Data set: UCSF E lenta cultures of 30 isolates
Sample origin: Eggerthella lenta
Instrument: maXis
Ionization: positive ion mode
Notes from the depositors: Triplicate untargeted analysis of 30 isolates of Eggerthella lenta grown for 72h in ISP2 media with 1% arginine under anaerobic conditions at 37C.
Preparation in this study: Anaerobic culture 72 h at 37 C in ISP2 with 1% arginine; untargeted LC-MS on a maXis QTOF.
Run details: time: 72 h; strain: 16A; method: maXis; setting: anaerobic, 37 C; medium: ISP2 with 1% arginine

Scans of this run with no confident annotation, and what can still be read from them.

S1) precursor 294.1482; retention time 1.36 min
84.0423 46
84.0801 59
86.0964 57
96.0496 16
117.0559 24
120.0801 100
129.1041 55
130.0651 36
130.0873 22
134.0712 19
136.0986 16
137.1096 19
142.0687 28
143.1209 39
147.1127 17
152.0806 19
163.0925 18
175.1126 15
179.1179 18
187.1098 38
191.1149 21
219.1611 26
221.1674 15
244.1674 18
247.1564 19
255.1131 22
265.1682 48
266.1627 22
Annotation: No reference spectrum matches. No formula scored well. By mass alone: 147.1127 C6H15N2O2+, 134.0712 C7H8N3+, 130.0873 C6H12NO2+, 130.0651 C9H8N+, 86.0964 C5H12N+, 84.0801 C5H10N+.

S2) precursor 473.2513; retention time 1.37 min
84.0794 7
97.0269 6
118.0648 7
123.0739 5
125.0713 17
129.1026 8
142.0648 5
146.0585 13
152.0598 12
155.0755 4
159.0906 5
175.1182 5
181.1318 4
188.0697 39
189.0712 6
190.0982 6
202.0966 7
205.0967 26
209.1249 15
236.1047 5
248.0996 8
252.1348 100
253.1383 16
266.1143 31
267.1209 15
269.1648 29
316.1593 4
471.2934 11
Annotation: Peaks explained: 266.1143 C12H16N3O4+, 252.1348 C12H18N3O3+. Best ion formula, uncertain: C23H33N6O5+.

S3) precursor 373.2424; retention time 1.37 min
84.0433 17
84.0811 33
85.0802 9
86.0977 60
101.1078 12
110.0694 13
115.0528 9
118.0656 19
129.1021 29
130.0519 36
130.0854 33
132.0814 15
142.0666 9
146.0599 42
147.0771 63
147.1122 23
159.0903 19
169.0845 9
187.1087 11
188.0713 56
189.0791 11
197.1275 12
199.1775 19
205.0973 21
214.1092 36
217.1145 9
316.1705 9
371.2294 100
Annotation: Fragment formulas: 188.0713 C11H10NO2+, 147.0771 C5H11N2O3+, 146.0599 C9H8NO+. C17H33N4O5+; most likely C17H32N4O5 as [M+H]+. No structure assigned.

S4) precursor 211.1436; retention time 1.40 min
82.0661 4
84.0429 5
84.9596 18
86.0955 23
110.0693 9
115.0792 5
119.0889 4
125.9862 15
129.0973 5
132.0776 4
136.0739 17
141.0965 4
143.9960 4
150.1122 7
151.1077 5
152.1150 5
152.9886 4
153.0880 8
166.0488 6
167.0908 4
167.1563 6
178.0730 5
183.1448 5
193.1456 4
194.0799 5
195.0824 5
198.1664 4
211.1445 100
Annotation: Ion formula C11H19N2O2+; adduct and structure open. This scan alone may not settle the call.

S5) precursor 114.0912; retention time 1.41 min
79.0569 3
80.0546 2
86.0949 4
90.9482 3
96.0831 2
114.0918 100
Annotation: Ion formula C6H12NO+; adduct and structure open.

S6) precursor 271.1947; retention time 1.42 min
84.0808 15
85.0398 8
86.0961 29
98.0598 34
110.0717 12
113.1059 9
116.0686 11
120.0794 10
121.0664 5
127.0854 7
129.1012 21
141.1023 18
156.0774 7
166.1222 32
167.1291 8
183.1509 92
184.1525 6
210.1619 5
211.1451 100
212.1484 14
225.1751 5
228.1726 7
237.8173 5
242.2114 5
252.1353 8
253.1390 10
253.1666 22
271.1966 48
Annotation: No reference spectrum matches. No formula scored well. By mass alone: 167.1291 C8H15N4+, 86.0961 C5H12N+, 84.0808 C5H10N+.

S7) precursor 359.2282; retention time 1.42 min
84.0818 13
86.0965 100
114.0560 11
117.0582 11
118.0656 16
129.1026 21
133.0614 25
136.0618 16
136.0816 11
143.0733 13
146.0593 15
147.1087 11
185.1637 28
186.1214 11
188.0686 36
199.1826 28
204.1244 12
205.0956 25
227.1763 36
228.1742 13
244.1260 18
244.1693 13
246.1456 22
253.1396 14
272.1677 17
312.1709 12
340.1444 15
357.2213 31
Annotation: C16H31N4O5+; most likely C16H30N4O5 as [M+H]+. No structure assigned. Likely class: Polypeptides. This scan alone may not settle the call.
Chance of each structure for C16H30N4O5 [M+H]+: Ile-Leu-Asn, CCC(C)C(N)C(=O)NC(CC(C)C)C(=O)NC(CC(N)=O)C(=O)O, p=0.04; Leu-Ile-Asn, CCC(C)C(NC(=O)C(N)CC(C)C)C(=O)NC(CC(N)=O)C(=O)O, p=0.03; Leu-Leu-Asn, CC(C)CC(N)C(=O)NC(CC(C)C)C(=O)NC(CC(N)=O)C(=O)O, p=0.03; none of these, p=0.90

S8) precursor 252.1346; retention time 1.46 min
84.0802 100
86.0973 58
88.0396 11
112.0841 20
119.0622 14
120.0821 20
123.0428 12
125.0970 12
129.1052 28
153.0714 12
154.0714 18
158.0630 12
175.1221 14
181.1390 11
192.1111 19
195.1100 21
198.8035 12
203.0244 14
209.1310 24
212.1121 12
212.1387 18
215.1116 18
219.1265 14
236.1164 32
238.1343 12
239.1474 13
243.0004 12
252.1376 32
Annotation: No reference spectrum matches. Ranked ion formulas (unconfirmed): C12H18N3O3+, score 0.08. By mass alone: 125.0970 C8H13O+, 88.0396 C3H6NO2+, 86.0973 C5H12N+, 84.0802 C5H10N+.

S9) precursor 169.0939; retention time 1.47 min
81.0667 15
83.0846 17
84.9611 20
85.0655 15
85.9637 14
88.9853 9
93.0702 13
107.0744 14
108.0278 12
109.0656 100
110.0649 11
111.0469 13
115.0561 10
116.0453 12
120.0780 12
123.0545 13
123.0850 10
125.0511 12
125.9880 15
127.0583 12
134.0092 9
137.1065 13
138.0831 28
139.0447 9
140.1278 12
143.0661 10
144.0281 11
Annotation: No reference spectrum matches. No formula scored well. By mass alone: 93.0702 C7H9+, 85.0655 C5H9O+.

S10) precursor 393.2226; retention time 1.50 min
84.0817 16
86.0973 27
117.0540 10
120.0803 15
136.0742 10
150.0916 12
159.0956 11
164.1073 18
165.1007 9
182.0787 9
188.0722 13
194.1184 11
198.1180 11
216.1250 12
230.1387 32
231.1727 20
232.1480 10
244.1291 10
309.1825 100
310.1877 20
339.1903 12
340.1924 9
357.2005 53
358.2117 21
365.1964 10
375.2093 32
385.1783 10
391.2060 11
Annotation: Best ion formula, uncertain: C17H33N2O8+. This scan alone may not settle the call.

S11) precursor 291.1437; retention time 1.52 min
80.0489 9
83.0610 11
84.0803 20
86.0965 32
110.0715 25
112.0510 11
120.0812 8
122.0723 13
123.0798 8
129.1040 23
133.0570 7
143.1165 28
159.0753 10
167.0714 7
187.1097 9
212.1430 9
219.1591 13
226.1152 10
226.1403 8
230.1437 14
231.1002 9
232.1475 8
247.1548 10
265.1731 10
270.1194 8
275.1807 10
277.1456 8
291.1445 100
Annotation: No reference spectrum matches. No formula scored well. Mass differences fit CO2 to 247.1548. By mass alone: 120.0812 C8H10N+, 86.0965 C5H12N+, 84.0803 C5H10N+, 83.0610 C4H7N2+, 80.0489 C5H6N+.

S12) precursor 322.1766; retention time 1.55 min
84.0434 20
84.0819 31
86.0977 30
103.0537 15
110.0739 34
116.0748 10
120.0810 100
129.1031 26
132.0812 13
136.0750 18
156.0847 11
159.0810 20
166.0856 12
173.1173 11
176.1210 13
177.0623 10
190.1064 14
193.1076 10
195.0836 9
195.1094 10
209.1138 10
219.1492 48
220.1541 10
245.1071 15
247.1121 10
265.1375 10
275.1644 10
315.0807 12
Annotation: Fragment formulas: 219.1492 C13H19N2O+, 120.0810 C8H10N+. C16H24N3O4+; most likely C16H23N3O4 as [M+H]+. No structure assigned.

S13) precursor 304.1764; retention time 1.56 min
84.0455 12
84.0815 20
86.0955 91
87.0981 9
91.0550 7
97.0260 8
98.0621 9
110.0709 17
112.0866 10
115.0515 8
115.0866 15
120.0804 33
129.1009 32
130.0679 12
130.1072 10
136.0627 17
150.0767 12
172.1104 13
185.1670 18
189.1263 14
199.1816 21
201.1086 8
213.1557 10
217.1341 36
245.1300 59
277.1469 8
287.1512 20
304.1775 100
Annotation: Best ion formula, uncertain: C15H22N5O2+. This scan alone may not settle the call.

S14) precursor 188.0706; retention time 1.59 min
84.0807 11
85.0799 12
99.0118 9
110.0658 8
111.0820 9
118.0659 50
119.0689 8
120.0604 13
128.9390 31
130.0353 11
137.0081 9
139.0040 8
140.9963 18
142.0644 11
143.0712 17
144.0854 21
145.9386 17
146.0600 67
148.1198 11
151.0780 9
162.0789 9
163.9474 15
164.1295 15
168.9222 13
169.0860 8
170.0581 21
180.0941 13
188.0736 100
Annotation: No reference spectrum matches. No formula scored well. Mass differences fit C2H2O to 146.0600, CH2O2 to 142.0644. By mass alone: 143.0712 C7H11O3+, 118.0659 C8H8N+.

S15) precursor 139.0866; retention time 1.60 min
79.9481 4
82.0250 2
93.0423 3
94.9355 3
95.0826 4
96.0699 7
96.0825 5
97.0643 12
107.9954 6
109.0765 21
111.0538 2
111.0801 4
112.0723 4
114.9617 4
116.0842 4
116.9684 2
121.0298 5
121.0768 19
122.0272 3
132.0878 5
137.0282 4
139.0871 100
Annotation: Fragments: 121.0768 C7H9N2+, 109.0765 C6H9N2+, 97.0643 C6H9O+. C7H11N2O+; most likely C7H10N2O as [M+H]+. No structure assigned.
